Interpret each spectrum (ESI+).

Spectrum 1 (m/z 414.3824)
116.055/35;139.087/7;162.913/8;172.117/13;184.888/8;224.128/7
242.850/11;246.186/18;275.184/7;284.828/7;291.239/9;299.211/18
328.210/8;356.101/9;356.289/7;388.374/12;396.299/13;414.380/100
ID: Small ions: 172.117 C6H14N5O+, 139.087 C7H11N2O+. Observed at 14.1 min.

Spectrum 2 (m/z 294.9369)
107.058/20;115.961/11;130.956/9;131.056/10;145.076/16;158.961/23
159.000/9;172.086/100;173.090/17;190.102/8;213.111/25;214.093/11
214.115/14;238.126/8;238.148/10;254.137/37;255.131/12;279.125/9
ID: Likely inorganic or metal-containing ion. This scan alone may not settle the call. Confidence 0.64. Observed at 16.2 min.

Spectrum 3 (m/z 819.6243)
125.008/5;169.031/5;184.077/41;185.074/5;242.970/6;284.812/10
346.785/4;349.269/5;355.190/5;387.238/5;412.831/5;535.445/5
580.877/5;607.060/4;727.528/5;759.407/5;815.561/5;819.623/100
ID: Tentative composition C44H88N2O9P+. This scan alone may not settle the call. Observed at 12.7 min.

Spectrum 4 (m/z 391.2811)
123.118/5;135.101/5 [C6H15O3+];144.910/7;149.023/100 [C8H5O3+];150.026/15;151.031/10
155.062/6;161.979/6;184.075/5;184.985/6;185.007/5;194.938/6
217.890/5;240.967/6;349.181/5;359.178/5;389.247/6;389.340/18
ID: Tentatively Dioctyl Phthalate, CCCCCCCCOC(=O)c1ccccc1C(=O)OCCCCCCCC or a related isomer (C24H38O4, [M+H]+). Likely class: Benzene and substituted derivatives. This scan alone may not settle the call. Confidence 0.54. Observed at 12.8 min.

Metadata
Organism: Homo sapiens
Acquired on: maXis
This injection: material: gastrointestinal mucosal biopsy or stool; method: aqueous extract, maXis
Data set: Human dataset
Keywords: Human, Gastrointestinal tract
